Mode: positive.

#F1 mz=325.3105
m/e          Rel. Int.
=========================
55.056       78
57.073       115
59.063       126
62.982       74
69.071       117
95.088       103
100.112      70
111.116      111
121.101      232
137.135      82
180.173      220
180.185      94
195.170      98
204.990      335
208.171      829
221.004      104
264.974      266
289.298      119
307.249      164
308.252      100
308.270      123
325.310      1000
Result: Fragments with one fitting formula: 121.101 C9H13+, 100.112 C6H14N+. RT = 222 s

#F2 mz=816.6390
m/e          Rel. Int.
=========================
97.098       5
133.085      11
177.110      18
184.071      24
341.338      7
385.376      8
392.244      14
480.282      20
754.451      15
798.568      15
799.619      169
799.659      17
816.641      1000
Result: Ion formula probably C42H90NO13+. This spectrum alone may not be enough to confirm it. Estimated probability 0.55. RT = 243 s.
Structure candidates for C42H86O13 [M+NH4]+, most likely first: 0.21 CCCCCCCCCCCCCCCCCCOCCOCCOCCOCCOCCOCCOCCOCCOCCOCCOCCOCCO | 0.79 none of these
Annotated peaks: 392.244 C22H34NO5+ | 799.619 C42H87O13+ | 816.641 precursor

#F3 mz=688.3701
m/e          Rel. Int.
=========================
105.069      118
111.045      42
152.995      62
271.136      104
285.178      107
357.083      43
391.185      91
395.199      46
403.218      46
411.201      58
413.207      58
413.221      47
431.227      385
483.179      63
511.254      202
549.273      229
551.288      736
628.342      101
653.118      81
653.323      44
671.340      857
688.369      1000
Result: Unassigned. RT = 226 s

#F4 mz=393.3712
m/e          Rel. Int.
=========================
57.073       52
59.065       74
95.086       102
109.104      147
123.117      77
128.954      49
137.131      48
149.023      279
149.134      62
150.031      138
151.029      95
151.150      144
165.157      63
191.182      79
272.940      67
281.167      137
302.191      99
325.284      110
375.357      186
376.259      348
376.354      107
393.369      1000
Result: Fragments with one fitting formula: 123.117 C9H15+, 95.086 C7H11+. RT = 222 s

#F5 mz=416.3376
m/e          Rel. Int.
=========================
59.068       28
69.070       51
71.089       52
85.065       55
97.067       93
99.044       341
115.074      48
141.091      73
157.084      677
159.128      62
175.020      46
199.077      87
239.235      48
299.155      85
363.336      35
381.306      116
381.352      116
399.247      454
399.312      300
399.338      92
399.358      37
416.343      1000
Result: Mass differences fit NH3 to 399.312. Fragments with one fitting formula: 69.070 C5H9+. RT = 223 s

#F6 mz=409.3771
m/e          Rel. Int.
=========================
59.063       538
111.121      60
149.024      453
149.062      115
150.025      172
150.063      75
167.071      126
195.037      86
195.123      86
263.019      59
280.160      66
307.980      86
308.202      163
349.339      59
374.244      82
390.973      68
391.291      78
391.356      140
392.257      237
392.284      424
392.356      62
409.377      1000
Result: Unknown. RT = 264 s

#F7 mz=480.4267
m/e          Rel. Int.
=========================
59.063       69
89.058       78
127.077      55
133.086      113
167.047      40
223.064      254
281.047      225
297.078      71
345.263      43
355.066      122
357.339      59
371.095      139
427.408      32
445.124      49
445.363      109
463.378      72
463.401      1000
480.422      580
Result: Mass differences fit NH3 to 463.401. RT = 221 s

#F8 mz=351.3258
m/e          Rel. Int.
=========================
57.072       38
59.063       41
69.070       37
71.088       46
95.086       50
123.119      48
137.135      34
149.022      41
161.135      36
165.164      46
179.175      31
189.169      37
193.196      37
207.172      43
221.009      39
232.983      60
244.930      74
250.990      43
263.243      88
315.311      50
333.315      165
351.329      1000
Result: Tentatively the lipid FA 23:2 (C23H42O2, [M+H]+). RT = 263 s

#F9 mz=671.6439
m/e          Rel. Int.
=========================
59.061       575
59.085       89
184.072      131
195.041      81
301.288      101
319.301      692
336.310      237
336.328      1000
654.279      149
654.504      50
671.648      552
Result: Ion formula probably C44H83N2O2+. Estimated probability 0.70. RT = 236 s.
Annotated peaks: 59.061 C2H7N2+ | 59.085 C4H11+ | 301.288 C22H37+ | 319.301 C22H39O+ | 336.328 C22H42NO+ | 671.648 precursor

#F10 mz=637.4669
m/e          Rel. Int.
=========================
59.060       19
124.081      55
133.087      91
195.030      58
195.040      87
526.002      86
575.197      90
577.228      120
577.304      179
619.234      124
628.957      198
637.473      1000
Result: Fragments with one fitting formula: 133.087 C6H13O3+, 59.060 C2H7N2+. Commonly read as 133.087 (polyethylene glycol unit), though other structures fit. RT = 214 s

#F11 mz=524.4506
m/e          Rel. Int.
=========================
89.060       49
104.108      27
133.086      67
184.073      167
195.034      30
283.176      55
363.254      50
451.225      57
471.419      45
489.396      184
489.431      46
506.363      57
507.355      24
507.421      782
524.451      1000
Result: Ion formula probably C28H62NO7+. This spectrum alone may not be enough to confirm it. RT = 216 s

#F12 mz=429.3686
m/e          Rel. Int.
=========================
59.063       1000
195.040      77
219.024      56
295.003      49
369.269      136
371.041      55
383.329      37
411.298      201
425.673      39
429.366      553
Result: The ion is C24H49N2O4+. Another ion of the same compound would help confirm this. Much of the strong signal is not assigned to this ion. RT = 213 s

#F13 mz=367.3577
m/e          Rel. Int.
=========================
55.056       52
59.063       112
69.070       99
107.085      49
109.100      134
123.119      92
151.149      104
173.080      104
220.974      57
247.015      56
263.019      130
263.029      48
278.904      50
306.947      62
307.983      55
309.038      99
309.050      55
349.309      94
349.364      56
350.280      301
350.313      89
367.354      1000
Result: Fragments with one fitting formula: 151.149 C11H19+, 69.070 C5H9+. RT = 233 s

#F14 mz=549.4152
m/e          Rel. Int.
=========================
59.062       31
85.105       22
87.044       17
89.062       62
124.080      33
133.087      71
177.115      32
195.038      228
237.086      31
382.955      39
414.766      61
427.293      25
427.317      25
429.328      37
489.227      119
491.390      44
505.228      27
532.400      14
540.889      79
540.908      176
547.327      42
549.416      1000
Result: Fragments with one fitting formula: 133.087 C6H13O3+, 87.044 C4H7O2+. Commonly read as 133.087 (polyethylene glycol unit), though other structures fit. RT = 224 s

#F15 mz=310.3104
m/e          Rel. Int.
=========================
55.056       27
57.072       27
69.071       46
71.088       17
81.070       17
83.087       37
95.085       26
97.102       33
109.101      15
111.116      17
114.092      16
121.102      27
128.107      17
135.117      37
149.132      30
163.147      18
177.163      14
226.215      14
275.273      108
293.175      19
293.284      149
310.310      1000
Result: Tentatively the lipid FA 20:1 amide (C20H39NO, [M+H]+). Estimated probability 0.61. RT = 217 s.
Annotated peaks: 81.070 C6H9+ | 95.085 C7H11+ | 97.102 C7H13+ | 109.101 C8H13+ | 111.116 C8H15+ | 114.092 C6H12NO+ | 121.102 C9H13+ | 128.107 C7H14NO+ | 135.117 C10H15+ | 149.132 C11H17+ | 275.273 C20H35+ | 293.284 C20H37O+ | 310.310 precursor

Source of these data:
Sample origin: Mus musculus
Run details: health: control; genotype: db/m control; method: positive ion mode; material: Plasma
Study: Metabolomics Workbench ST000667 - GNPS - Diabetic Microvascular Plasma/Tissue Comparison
